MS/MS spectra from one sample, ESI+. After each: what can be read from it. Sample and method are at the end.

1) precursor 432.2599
W (0-5%): [120.9346; 127.0398; 147.1163; 199.9061; 228.2477]
M (5-30%): [189.1275 [C13H17O+]; 387.2016 [C19H31O8+ loss of C2H7N]]
S (30-100%): [207.1379 [C13H19O2+]; 225.1482 [C13H21O3+]]
Result: Tentative composition C21H38NO8+. Retention 269 s.

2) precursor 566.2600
W (0-5%): [85.0289; 97.0290; 109.0287 [C6H5O2+]; 127.0391 [C6H7O3+]; 149.0597; 165.0907; 175.1116 [C12H15O+]; 182.0812 [C9H12NO3+]; 187.1118; 223.1329]
M (5-30%): [121.0650 [C8H9O+]; 180.0658 [C9H10NO3+]; 193.1224 [C12H17O2+]; 205.1224 [C13H17O2+]; 290.1022 [C15H16NO5+]; 566.2592 [precursor]]
S (30-100%): [146.0600 [C9H8NO+]; 164.0706 [C9H10NO2+]; 308.1127 [C15H18NO6+]; 326.1233 [C15H20NO7+]; 530.2384 [C28H36NO9+ loss of 2 H2O]; 548.2493 [C28H38NO10+ loss of H2O]]
Result: Tentative composition C28H40NO11+. Retention 269 s.

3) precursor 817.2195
W (0-5%): [369.1190 [C17H21O9+]; 449.1077]
M (5-30%): [175.0389 [C10H7O3+]; 351.1087 [C17H19O8+]; 655.1663 [C32H31O15+]]
S (30-100%): [207.0652 [C11H11O4+]; 287.0550 [C15H11O6+]]
Result: [M+H]+ of C38H40O20; a weak lead is COc1cc(C=CC(=O)OCC2OC(Oc3cc(O)c4c(=O)c(OC5OC(CO)C(O)C(O)C5O)c(-c5ccc(O)cc5)oc4c3)C(O)C(O)C2O)cc(OC)c1O or something close to it. Retention 270 s.
Chance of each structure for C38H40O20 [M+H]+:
COc1cc(C=CC(=O)OCC2OC(Oc3cc(O)c4c(=O)c(OC5OC(CO)C(O)C(O)C5O)c(-c5ccc(O)cc5)oc4c3)C(O)C(O)C2O)cc(OC)c1O: 0.24
COc1cc(C=CC(=O)OCC2OC(Oc3ccc(-c4oc5cc(O)cc(O)c5c(=O)c4OC4OC(CO)C(O)C(O)C4O)cc3)C(O)C(O)C2O)cc(OC)c1O: 0.13
COc1cc(C=CC(=O)OC2C(COC3OC(CO)C(O)C(O)C3O)OC(Oc3cc4c(O)cc(=O)cc-4oc3-c3ccc(O)c(O)c3)C(O)C2O)cc(OC)c1O: 0.10
COc1cc(C=CC(=O)OCC2OC(Oc3c(-c4ccc(O)cc4)oc4cc(OC5OC(CO)C(O)C(O)C5O)cc(O)c4c3=O)C(O)C(O)C2O)cc(OC)c1O: 0.09
COc1cc(C=CC(=O)OC2C(Oc3c(-c4ccc(OC5OC(CO)C(O)C(O)C5O)cc4)oc4cc(O)cc(O)c4c3=O)OC(CO)C(O)C2O)cc(OC)c1O: 0.05
not listed: 0.39

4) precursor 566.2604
W (0-5%): [109.0285; 127.0391; 163.1115; 165.0913; 175.1121; 177.1277; 180.0653; 182.0814; 187.1113; 223.1332 [C13H19O3+]; 324.1078]
M (5-30%): [121.0649 [C8H9O+]; 193.1224 [C12H17O2+]; 205.1226 [C13H17O2+]; 290.1021 [C15H16NO5+]; 566.2595 [precursor]]
S (30-100%): [146.0600 [C9H8NO+]; 164.0706 [C9H10NO2+]; 308.1127 [C15H18NO6+]; 326.1233 [C15H20NO7+]; 530.2388 [C28H36NO9+ loss of 2 H2O]; 548.2495 [C28H38NO10+ loss of H2O]]
Result: Tentative composition C28H40NO11+. Retention 270 s.

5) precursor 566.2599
W (0-5%): [85.0290 [C4H5O2+]; 97.0288 [C5H5O2+]; 150.0549; 207.1375 [C13H19O2+]]
M (5-30%): [109.0286 [C6H5O2+]; 127.0389 [C6H7O3+]; 137.0961 [C9H13O+]; 146.0601 [C9H8NO+]; 164.0706 [C9H10NO2+]; 189.1273 [C13H17O+]; 198.0761 [C9H12NO4+]; 290.1019 [C15H16NO5+]; 306.0971 [C15H16NO6+]; 308.1129 [C15H18NO6+]; 326.1229 [C15H20NO7+]; 530.2388 [C28H36NO9+ loss of 2 H2O]]
S (30-100%): [162.0548 [C9H8NO2+]; 180.0654 [C9H10NO3+]; 324.1075 [C15H18NO7+]; 342.1180 [C15H20NO8+]; 548.2494 [C28H38NO10+ loss of H2O]; 566.2590 [precursor]]
Result: Tentative composition C28H40NO11+. Retention 272 s.

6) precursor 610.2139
W (0-5%): [69.0342 [C4H5O+]; 81.0341; 215.0704; 219.0648; 225.0757; 261.0750; 610.2108 [precursor]]
M (5-30%): [85.0290 [C4H5O2+]; 97.0288 [C5H5O2+]; 99.0444 [C5H7O2+]; 109.0288 [C6H5O2+]; 153.0548 [C8H9O3+]]
S (30-100%): [107.0495 [C7H7O+]; 127.0391 [C6H7O3+]; 145.0496 [C6H9O4+]; 279.0864 [C14H15O6+]; 297.0967 [C14H17O7+]]
Result: Tentative composition C28H36NO14+. Retention 275 s.

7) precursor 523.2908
M (5-30%): [81.0705 [C6H9+]; 95.0497 [C6H7O+]; 127.0757 [C7H11O2+]; 211.1484 [C16H19+]; 249.1641 [C19H21+]; 265.1587 [C19H21O+]; 267.1736 [C19H23O+]; 283.1696 [C19H23O2+]; 291.1750; 297.1844 [C20H25O2+]; 309.1853; 316.2035; 325.1798; 327.1957 [C21H27O3+]; 343.1902 [C21H27O4+]; 344.1988 [C21H28O4+•]; 345.2061 [C21H29O4+]; 361.2007 [C21H29O5+]]
S (30-100%): [69.0342 [C4H5O+]; 113.0600 [C6H9O2+]; 145.0860 [C7H13O3+]; 505.2799 [C28H41O8+ loss of H2O]]
Result: C28H43O9+; most likely C28H42O9 as [M+H]+. No structure assigned. Likely class: Steroids and steroid derivatives. Retention 275 s.

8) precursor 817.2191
W (0-5%): [369.1178; 449.1081 [C21H21O11+]; 655.1656]
M (5-30%): [175.0389 [C10H7O3+]; 351.1073 [C17H19O8+]]
S (30-100%): [207.0651 [C11H11O4+]; 287.0548 [C15H11O6+]]
Result: [M+H]+ of C38H40O20; a weak lead is COc1cc(C=CC(=O)OCC2OC(Oc3cc(O)c4c(=O)c(OC5OC(CO)C(O)C(O)C5O)c(-c5ccc(O)cc5)oc4c3)C(O)C(O)C2O)cc(OC)c1O or something close to it. Likely class: Flavonoids. Retention 276 s.
Chance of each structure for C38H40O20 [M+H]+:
COc1cc(C=CC(=O)OCC2OC(Oc3cc(O)c4c(=O)c(OC5OC(CO)C(O)C(O)C5O)c(-c5ccc(O)cc5)oc4c3)C(O)C(O)C2O)cc(OC)c1O: 0.24
COc1cc(C=CC(=O)OCC2OC(Oc3ccc(-c4oc5cc(O)cc(O)c5c(=O)c4OC4OC(CO)C(O)C(O)C4O)cc3)C(O)C(O)C2O)cc(OC)c1O: 0.13
COc1cc(C=CC(=O)OC2C(COC3OC(CO)C(O)C(O)C3O)OC(Oc3cc4c(O)cc(=O)cc-4oc3-c3ccc(O)c(O)c3)C(O)C2O)cc(OC)c1O: 0.10
COc1cc(C=CC(=O)OCC2OC(Oc3c(-c4ccc(O)cc4)oc4cc(OC5OC(CO)C(O)C(O)C5O)cc(O)c4c3=O)C(O)C(O)C2O)cc(OC)c1O: 0.09
COc1cc(C=CC(=O)OC2C(Oc3c(-c4ccc(OC5OC(CO)C(O)C(O)C5O)cc4)oc4cc(O)cc(O)c4c3=O)OC(CO)C(O)C2O)cc(OC)c1O: 0.05
not listed: 0.39

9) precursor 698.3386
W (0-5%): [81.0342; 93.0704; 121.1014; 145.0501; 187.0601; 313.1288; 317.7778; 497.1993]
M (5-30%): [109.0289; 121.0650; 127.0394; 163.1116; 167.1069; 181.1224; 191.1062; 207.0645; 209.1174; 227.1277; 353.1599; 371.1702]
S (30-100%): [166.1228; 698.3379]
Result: Formula candidates: C34H52NO14+ (score 0.57, explains 94%). Assuming C34H52NO14+: peaks explained: 371.1702 C18H27O8+, 353.1599 C18H25O7+, 227.1277 C12H19O4+, 209.1174 C12H17O3+, 207.0645 C11H11O4+, 191.1062 C12H15O2+, 181.1224 C11H17O2+, 167.1069 C10H15O2+, 166.1228 C10H16NO+, 163.1116 C11H15O+, 127.0394 C6H7O3+, 121.0650 C8H9O+, 109.0289 C6H5O2+. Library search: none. Retention 276 s.

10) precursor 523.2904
W (0-5%): [169.1014 [C13H13+]]
M (5-30%): [85.0655 [C5H9O+]; 95.0496 [C6H7O+]; 127.0754 [C7H11O2+]; 211.1481 [C16H19+]; 249.1630 [C19H21+]; 265.1584 [C19H21O+]; 283.1707 [C19H23O2+]; 291.1746; 309.1848; 316.2038; 326.1878; 327.1951 [C21H27O3+]; 343.1914 [C21H27O4+]; 344.1979 [C21H28O4+•]; 345.2069 [C21H29O4+]; 361.2010 [C21H29O5+]; 379.2117 [C21H31O6+]]
S (30-100%): [69.0342 [C4H5O+]; 113.0600 [C6H9O2+]; 145.0860 [C7H13O3+]; 505.2795 [C28H41O8+ loss of H2O]]
Result: C28H43O9+; most likely C28H42O9 as [M+H]+. No structure assigned. Likely class: Steroids and steroid derivatives. Retention 277 s.

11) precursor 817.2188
W (0-5%): [369.1190; 449.1087 [C21H21O11+]; 655.1631 [C32H31O15+]]
M (5-30%): [175.0390 [C10H7O3+]; 351.1076 [C17H19O8+]]
S (30-100%): [207.0652 [C11H11O4+]; 287.0549 [C15H11O6+]]
Result: [M+H]+ of C38H40O20; a weak lead is COc1cc(C=CC(=O)OCC2OC(Oc3cc(O)c4c(=O)c(OC5OC(CO)C(O)C(O)C5O)c(-c5ccc(O)cc5)oc4c3)C(O)C(O)C2O)cc(OC)c1O or something close to it. Likely class: Flavonoids. Retention 278 s.
Chance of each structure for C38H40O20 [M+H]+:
COc1cc(C=CC(=O)OCC2OC(Oc3cc(O)c4c(=O)c(OC5OC(CO)C(O)C(O)C5O)c(-c5ccc(O)cc5)oc4c3)C(O)C(O)C2O)cc(OC)c1O: 0.24
COc1cc(C=CC(=O)OCC2OC(Oc3ccc(-c4oc5cc(O)cc(O)c5c(=O)c4OC4OC(CO)C(O)C(O)C4O)cc3)C(O)C(O)C2O)cc(OC)c1O: 0.13
COc1cc(C=CC(=O)OC2C(COC3OC(CO)C(O)C(O)C3O)OC(Oc3cc4c(O)cc(=O)cc-4oc3-c3ccc(O)c(O)c3)C(O)C2O)cc(OC)c1O: 0.10
COc1cc(C=CC(=O)OCC2OC(Oc3c(-c4ccc(O)cc4)oc4cc(OC5OC(CO)C(O)C(O)C5O)cc(O)c4c3=O)C(O)C(O)C2O)cc(OC)c1O: 0.09
COc1cc(C=CC(=O)OC2C(Oc3c(-c4ccc(OC5OC(CO)C(O)C(O)C5O)cc4)oc4cc(O)cc(O)c4c3=O)OC(CO)C(O)C2O)cc(OC)c1O: 0.05
not listed: 0.39

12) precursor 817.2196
W (0-5%): [369.1168; 655.1636 [C32H31O15+]]
M (5-30%): [175.0389 [C10H7O3+]; 351.1072 [C17H19O8+]; 449.1070 [C21H21O11+]]
S (30-100%): [207.0652 [C11H11O4+]; 287.0548 [C15H11O6+]]
Result: [M+H]+ of C38H40O20; a weak lead is COc1cc(C=CC(=O)OCC2OC(Oc3cc(O)c4c(=O)c(OC5OC(CO)C(O)C(O)C5O)c(-c5ccc(O)cc5)oc4c3)C(O)C(O)C2O)cc(OC)c1O or something close to it. Likely class: Flavonoids. Retention 279 s.
Chance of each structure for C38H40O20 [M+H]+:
COc1cc(C=CC(=O)OCC2OC(Oc3cc(O)c4c(=O)c(OC5OC(CO)C(O)C(O)C5O)c(-c5ccc(O)cc5)oc4c3)C(O)C(O)C2O)cc(OC)c1O: 0.24
COc1cc(C=CC(=O)OCC2OC(Oc3ccc(-c4oc5cc(O)cc(O)c5c(=O)c4OC4OC(CO)C(O)C(O)C4O)cc3)C(O)C(O)C2O)cc(OC)c1O: 0.13
COc1cc(C=CC(=O)OC2C(COC3OC(CO)C(O)C(O)C3O)OC(Oc3cc4c(O)cc(=O)cc-4oc3-c3ccc(O)c(O)c3)C(O)C2O)cc(OC)c1O: 0.10
COc1cc(C=CC(=O)OCC2OC(Oc3c(-c4ccc(O)cc4)oc4cc(OC5OC(CO)C(O)C(O)C5O)cc(O)c4c3=O)C(O)C(O)C2O)cc(OC)c1O: 0.09
COc1cc(C=CC(=O)OC2C(Oc3c(-c4ccc(OC5OC(CO)C(O)C(O)C5O)cc4)oc4cc(O)cc(O)c4c3=O)OC(CO)C(O)C2O)cc(OC)c1O: 0.05
not listed: 0.39

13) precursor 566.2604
W (0-5%): [123.0803 [C8H11O+]; 127.0390 [C6H7O3+]; 134.0600 [C8H8NO+]; 205.1217 [C13H17O2+]; 342.0770; 342.1588]
M (5-30%): [146.0602 [C9H8NO+]; 149.0961 [C10H13O+]; 151.0757 [C9H11O2+]; 162.0547 [C9H8NO2+]; 164.0705 [C9H10NO2+]; 189.1271 [C13H17O+]; 198.0759 [C9H12NO4+]; 207.1378 [C13H19O2+]; 306.0961 [C15H16NO6+]; 308.1133 [C15H18NO6+]; 326.1236 [C15H20NO7+]]
S (30-100%): [180.0654 [C9H10NO3+]; 324.1076 [C15H18NO7+]; 342.1184 [C15H20NO8+]; 548.2467 [C28H38NO10+ loss of H2O]; 566.2594 [precursor]]
Result: Tentative composition C28H40NO11+. Retention 279 s.

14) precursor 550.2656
W (0-5%): [69.0343; 147.1170; 161.1325 [C12H17+]; 207.0644; 225.1483; 266.1037]
M (5-30%): [107.0860 [C8H11+]; 123.0809 [C8H11O+]; 127.0389 [C6H7O3+]; 137.0960 [C9H13O+]; 153.0910 [C9H13O2+]; 182.0812 [C9H12NO3+]; 189.1270 [C13H17O+]; 207.1380 [C13H19O2+]; 290.1021 [C15H16NO5+]; 344.1342 [C15H22NO8+]; 550.2645 [precursor]]
S (30-100%): [146.0600 [C9H8NO+]; 164.0705 [C9H10NO2+]; 308.1125 [C15H18NO6+]; 326.1232 [C15H20NO7+]; 532.2533 [C28H38NO9+ loss of H2O]]
Result: Tentative composition C28H40NO10+. Retention 280 s.

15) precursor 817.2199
W (0-5%): [369.1168 [C17H21O9+]]
M (5-30%): [175.0391 [C10H7O3+]; 351.1071 [C17H19O8+]; 449.1102 [C21H21O11+]; 655.1625]
S (30-100%): [207.0651 [C11H11O4+]; 287.0548 [C15H11O6+]]
Result: [M+H]+ of C38H40O20; a weak lead is COc1cc(C=CC(=O)OCC2OC(Oc3cc(O)c4c(=O)c(OC5OC(CO)C(O)C(O)C5O)c(-c5ccc(O)cc5)oc4c3)C(O)C(O)C2O)cc(OC)c1O or something close to it. Likely class: Flavonoids. Retention 280 s.
Chance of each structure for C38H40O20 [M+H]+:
COc1cc(C=CC(=O)OCC2OC(Oc3cc(O)c4c(=O)c(OC5OC(CO)C(O)C(O)C5O)c(-c5ccc(O)cc5)oc4c3)C(O)C(O)C2O)cc(OC)c1O: 0.24
COc1cc(C=CC(=O)OCC2OC(Oc3ccc(-c4oc5cc(O)cc(O)c5c(=O)c4OC4OC(CO)C(O)C(O)C4O)cc3)C(O)C(O)C2O)cc(OC)c1O: 0.13
COc1cc(C=CC(=O)OC2C(COC3OC(CO)C(O)C(O)C3O)OC(Oc3cc4c(O)cc(=O)cc-4oc3-c3ccc(O)c(O)c3)C(O)C2O)cc(OC)c1O: 0.10
COc1cc(C=CC(=O)OCC2OC(Oc3c(-c4ccc(O)cc4)oc4cc(OC5OC(CO)C(O)C(O)C5O)cc(O)c4c3=O)C(O)C(O)C2O)cc(OC)c1O: 0.09
COc1cc(C=CC(=O)OC2C(Oc3c(-c4ccc(OC5OC(CO)C(O)C(O)C5O)cc4)oc4cc(O)cc(O)c4c3=O)OC(CO)C(O)C2O)cc(OC)c1O: 0.05
not listed: 0.39

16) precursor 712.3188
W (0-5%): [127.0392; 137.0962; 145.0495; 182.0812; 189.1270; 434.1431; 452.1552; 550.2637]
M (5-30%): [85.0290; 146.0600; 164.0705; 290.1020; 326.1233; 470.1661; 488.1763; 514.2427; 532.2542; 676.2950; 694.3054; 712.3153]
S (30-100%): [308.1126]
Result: Formula candidates: C34H50NO15+ (score 0.61, explains 100%); C27H55NO18P+ (score 0.23, explains 100%). Assuming C34H50NO15+: fragment formulas: 694.3054 C34H48NO14+, 676.2950 C34H46NO13+, 532.2542 C28H38NO9+, 514.2427 C28H36NO8+, 488.1763 C21H30NO12+, 470.1661 C21H28NO11+, 326.1233 C15H20NO7+, 308.1126 C15H18NO6+, 290.1020 C15H16NO5+, 164.0705 C9H10NO2+, 146.0600 C9H8NO+, 137.0962 C9H13O+, 127.0392 C6H7O3+, 85.0290 C4H5O2+. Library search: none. Retention 281 s.

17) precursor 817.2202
W (0-5%): [369.1170 [C17H21O9+]]
M (5-30%): [175.0390 [C10H7O3+]; 351.1066 [C17H19O8+]; 449.1064 [C21H21O11+]; 655.1683 [C32H31O15+]]
S (30-100%): [207.0651 [C11H11O4+]; 287.0550 [C15H11O6+]]
Result: [M+H]+ of C38H40O20; a weak lead is COc1cc(C=CC(=O)OCC2OC(Oc3cc(O)c4c(=O)c(OC5OC(CO)C(O)C(O)C5O)c(-c5ccc(O)cc5)oc4c3)C(O)C(O)C2O)cc(OC)c1O or something close to it. Retention 282 s.
Chance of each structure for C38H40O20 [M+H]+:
COc1cc(C=CC(=O)OCC2OC(Oc3cc(O)c4c(=O)c(OC5OC(CO)C(O)C(O)C5O)c(-c5ccc(O)cc5)oc4c3)C(O)C(O)C2O)cc(OC)c1O: 0.24
COc1cc(C=CC(=O)OCC2OC(Oc3ccc(-c4oc5cc(O)cc(O)c5c(=O)c4OC4OC(CO)C(O)C(O)C4O)cc3)C(O)C(O)C2O)cc(OC)c1O: 0.13
COc1cc(C=CC(=O)OC2C(COC3OC(CO)C(O)C(O)C3O)OC(Oc3cc4c(O)cc(=O)cc-4oc3-c3ccc(O)c(O)c3)C(O)C2O)cc(OC)c1O: 0.10
COc1cc(C=CC(=O)OCC2OC(Oc3c(-c4ccc(O)cc4)oc4cc(OC5OC(CO)C(O)C(O)C5O)cc(O)c4c3=O)C(O)C(O)C2O)cc(OC)c1O: 0.09
COc1cc(C=CC(=O)OC2C(Oc3c(-c4ccc(OC5OC(CO)C(O)C(O)C5O)cc4)oc4cc(O)cc(O)c4c3=O)OC(CO)C(O)C2O)cc(OC)c1O: 0.05
not listed: 0.39

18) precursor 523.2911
W (0-5%): [59.0499; 83.0495; 127.0756; 147.1155; 203.9763; 227.1421; 247.1473 [C19H19+]; 279.1741; 285.1855; 370.1460; 523.2883 [precursor]]
M (5-30%): [95.0496 [C6H7O+]; 145.0859 [C7H13O3+]; 215.1070 [C14H15O2+]; 297.1848 [C20H25O2+]; 325.1797; 343.1899 [C21H27O4+]; 379.2111 [C21H31O6+]]
S (30-100%): [69.0342 [C4H5O+]; 113.0600 [C6H9O2+]; 361.2003 [C21H29O5+]; 505.2795 [C28H41O8+ loss of H2O]]
Result: C28H43O9+; most likely C28H42O9 as [M+H]+. No structure assigned. Retention 282 s.

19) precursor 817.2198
W (0-5%): [287.0833; 369.1187; 436.8227; 599.1421; 795.6295]
M (5-30%): [175.0394 [C10H7O3+]; 351.1088 [C17H19O8+]; 449.1091 [C21H21O11+]; 655.1650 [C32H31O15+]]
S (30-100%): [207.0652 [C11H11O4+]; 287.0545 [C15H11O6+]]
Result: [M+H]+ of C38H40O20; a weak lead is COc1cc(C=CC(=O)OCC2OC(Oc3cc(O)c4c(=O)c(OC5OC(CO)C(O)C(O)C5O)c(-c5ccc(O)cc5)oc4c3)C(O)C(O)C2O)cc(OC)c1O or something close to it. Retention 283 s.
Chance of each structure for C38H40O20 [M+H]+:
COc1cc(C=CC(=O)OCC2OC(Oc3cc(O)c4c(=O)c(OC5OC(CO)C(O)C(O)C5O)c(-c5ccc(O)cc5)oc4c3)C(O)C(O)C2O)cc(OC)c1O: 0.24
COc1cc(C=CC(=O)OCC2OC(Oc3ccc(-c4oc5cc(O)cc(O)c5c(=O)c4OC4OC(CO)C(O)C(O)C4O)cc3)C(O)C(O)C2O)cc(OC)c1O: 0.13
COc1cc(C=CC(=O)OC2C(COC3OC(CO)C(O)C(O)C3O)OC(Oc3cc4c(O)cc(=O)cc-4oc3-c3ccc(O)c(O)c3)C(O)C2O)cc(OC)c1O: 0.10
COc1cc(C=CC(=O)OCC2OC(Oc3c(-c4ccc(O)cc4)oc4cc(OC5OC(CO)C(O)C(O)C5O)cc(O)c4c3=O)C(O)C(O)C2O)cc(OC)c1O: 0.09
COc1cc(C=CC(=O)OC2C(Oc3c(-c4ccc(OC5OC(CO)C(O)C(O)C5O)cc4)oc4cc(O)cc(O)c4c3=O)OC(CO)C(O)C2O)cc(OC)c1O: 0.05
not listed: 0.39

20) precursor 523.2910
M (5-30%): [95.0497 [C6H7O+]; 95.0865 [C7H11+]; 109.1015 [C8H13+]; 145.0859 [C7H13O3+]; 146.0603; 147.0638; 197.0808 [C10H13O4+]; 198.0840; 213.9220; 297.1863 [C20H25O2+]; 305.6982; 307.2613; 308.1130; 309.1165; 325.1803; 343.1894 [C21H27O4+]; 379.2109 [C21H31O6+]; 412.9595]
S (30-100%): [69.0342 [C4H5O+]; 113.0598 [C6H9O2+]; 361.2018 [C21H29O5+]; 505.2798 [C28H41O8+ loss of H2O]]
Result: C28H43O9+; most likely C28H42O9 as [M+H]+. No structure assigned. Retention 283 s.

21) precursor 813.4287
W (0-5%): [127.0397 [C6H7O3+]; 281.1894 [C20H25O+]]
M (5-30%): [69.0342 [C4H5O+]; 77.0602 [C3H9O2+]; 85.0652 [C5H9O+]; 87.0447 [C4H7O2+]; 95.0497 [C6H7O+]; 99.0445 [C5H7O2+]; 111.0446 [C6H7O2+]; 113.0601 [C6H9O2+]; 129.0546 [C6H9O3+]; 145.0859 [C7H13O3+]; 161.0809 [C7H13O4+]; 273.1319; 293.1902 [C21H25O+]; 309.1843 [C21H25O2+]; 329.2123 [C21H29O3+]; 795.4149 [C41H63O15+ loss of H2O]]
S (30-100%): [85.0290 [C4H5O2+]; 97.0653 [C6H9O+]; 311.2003 [C21H27O2+]; 327.1954 [C21H27O3+]]
Result: C41H65O16+; most likely C41H64O16 as [M+H]+. No structure assigned. Retention 283 s.

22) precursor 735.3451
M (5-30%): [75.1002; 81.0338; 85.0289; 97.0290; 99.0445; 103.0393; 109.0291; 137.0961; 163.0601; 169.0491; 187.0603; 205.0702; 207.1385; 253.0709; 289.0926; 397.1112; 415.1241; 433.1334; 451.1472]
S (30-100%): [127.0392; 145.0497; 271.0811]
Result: Formula candidates: C34H55O17+ (score 0.62, explains 100%). If right, neutral C34H54O17, [M+H]+. Assuming C34H55O17+: peaks explained: 451.1472 C18H27O13+, 433.1334 C18H25O12+, 415.1241 C18H23O11+, 397.1112 C18H21O10+, 289.0926 C12H17O8+, 271.0811 C12H15O7+, 253.0709 C12H13O6+, 207.1385 C13H19O2+, 205.0702 C8H13O6+, 187.0603 C8H11O5+, 169.0491 C8H9O4+, 163.0601 C6H11O5+, 145.0497 C6H9O4+, 137.0961 C9H13O+, 127.0392 C6H7O3+, 109.0291 C6H5O2+, 103.0393 C4H7O3+, 99.0445 C5H7O2+, 97.0290 C5H5O2+, 85.0289 C4H5O2+, 81.0338 C5H5O+. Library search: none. Retention 284 s.

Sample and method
Organism or sample type: Stapelia gigantea
Mass spectrometer: Orbitrap Fusion
Run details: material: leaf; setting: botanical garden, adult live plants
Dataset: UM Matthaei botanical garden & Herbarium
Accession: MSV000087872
